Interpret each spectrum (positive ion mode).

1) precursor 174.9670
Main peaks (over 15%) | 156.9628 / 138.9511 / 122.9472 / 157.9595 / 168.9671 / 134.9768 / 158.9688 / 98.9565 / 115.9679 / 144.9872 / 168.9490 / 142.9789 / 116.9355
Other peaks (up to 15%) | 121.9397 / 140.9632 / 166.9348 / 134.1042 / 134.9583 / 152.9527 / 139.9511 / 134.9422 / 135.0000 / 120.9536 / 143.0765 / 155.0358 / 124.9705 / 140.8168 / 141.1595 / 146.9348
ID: Likely inorganic or metal-containing ion. Estimated probability 0.65. Eluted at 1.3 min.

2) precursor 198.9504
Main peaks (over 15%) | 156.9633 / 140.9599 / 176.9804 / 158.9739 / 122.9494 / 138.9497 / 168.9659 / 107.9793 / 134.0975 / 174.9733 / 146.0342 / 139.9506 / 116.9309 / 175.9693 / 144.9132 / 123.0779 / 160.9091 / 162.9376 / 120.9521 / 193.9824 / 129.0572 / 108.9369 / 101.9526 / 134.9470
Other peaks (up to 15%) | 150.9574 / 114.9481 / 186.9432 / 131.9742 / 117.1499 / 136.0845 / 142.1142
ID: Likely inorganic or metal-containing ion. Estimated probability 0.65. Eluted at 2.2 min.

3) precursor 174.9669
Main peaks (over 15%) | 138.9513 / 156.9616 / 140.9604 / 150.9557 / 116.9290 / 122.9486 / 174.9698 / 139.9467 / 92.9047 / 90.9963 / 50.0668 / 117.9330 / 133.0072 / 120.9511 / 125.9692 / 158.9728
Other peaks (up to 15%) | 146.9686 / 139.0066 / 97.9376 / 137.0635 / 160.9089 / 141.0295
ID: Likely inorganic or metal-containing ion. Estimated probability 0.65. Eluted at 2.6 min.

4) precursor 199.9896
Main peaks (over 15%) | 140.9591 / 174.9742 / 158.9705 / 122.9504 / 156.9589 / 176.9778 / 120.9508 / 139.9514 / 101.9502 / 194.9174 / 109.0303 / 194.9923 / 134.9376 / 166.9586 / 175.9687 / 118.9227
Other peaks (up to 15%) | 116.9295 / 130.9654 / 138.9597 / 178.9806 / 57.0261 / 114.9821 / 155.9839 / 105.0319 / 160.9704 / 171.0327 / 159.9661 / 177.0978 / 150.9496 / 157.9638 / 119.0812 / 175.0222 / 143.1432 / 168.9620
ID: Likely inorganic or metal-containing ion. Estimated probability 0.65. Eluted at 3.5 min.

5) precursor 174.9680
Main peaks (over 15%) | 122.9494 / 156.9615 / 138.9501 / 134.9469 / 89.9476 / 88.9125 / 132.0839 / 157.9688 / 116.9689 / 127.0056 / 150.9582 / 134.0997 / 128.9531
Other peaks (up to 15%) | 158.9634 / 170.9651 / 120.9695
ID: Likely inorganic or metal-containing ion. Estimated probability 0.65. Eluted at 4.8 min.

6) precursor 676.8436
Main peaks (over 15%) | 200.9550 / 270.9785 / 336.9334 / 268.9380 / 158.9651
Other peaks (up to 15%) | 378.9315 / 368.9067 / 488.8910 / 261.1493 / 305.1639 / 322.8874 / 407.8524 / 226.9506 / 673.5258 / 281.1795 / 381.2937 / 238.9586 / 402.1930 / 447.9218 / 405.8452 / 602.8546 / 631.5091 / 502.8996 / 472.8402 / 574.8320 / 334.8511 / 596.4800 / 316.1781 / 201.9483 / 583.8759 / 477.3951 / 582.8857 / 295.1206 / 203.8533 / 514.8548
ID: Likely inorganic or metal-containing ion. Estimated probability 0.65. Eluted at 9.4 min.

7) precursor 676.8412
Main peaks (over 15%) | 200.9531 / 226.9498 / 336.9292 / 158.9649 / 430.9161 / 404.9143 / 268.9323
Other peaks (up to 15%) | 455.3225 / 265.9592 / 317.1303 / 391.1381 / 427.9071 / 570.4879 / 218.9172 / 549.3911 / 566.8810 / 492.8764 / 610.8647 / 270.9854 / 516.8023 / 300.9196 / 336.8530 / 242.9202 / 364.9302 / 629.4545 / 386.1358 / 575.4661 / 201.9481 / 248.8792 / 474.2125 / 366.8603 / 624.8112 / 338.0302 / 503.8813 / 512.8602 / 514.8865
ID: Likely inorganic or metal-containing ion. Estimated probability 0.65. Eluted at 10.0 min.

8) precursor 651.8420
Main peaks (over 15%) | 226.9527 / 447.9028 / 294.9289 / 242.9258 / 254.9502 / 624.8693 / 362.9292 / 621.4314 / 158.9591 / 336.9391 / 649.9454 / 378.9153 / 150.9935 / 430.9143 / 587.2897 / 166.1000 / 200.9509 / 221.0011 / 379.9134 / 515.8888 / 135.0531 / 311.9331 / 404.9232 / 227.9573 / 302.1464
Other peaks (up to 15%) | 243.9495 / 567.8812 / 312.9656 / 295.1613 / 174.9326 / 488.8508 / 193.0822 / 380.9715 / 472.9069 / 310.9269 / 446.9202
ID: Likely inorganic or metal-containing ion. Estimated probability 0.65. Eluted at 10.0 min.

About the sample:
Source: Porites compressa
Instrument: maXis
Study design: Coral samples collected for a workshop demonstration of mass spectrometry data analysis. Bleached Porites compressa samples were analysed, with no defined experimental comparison.
Method: maXis
Material: coral
Health: bleached
Study: Coral Workshop Data Hawaii Institute of Marine Biology
Accession: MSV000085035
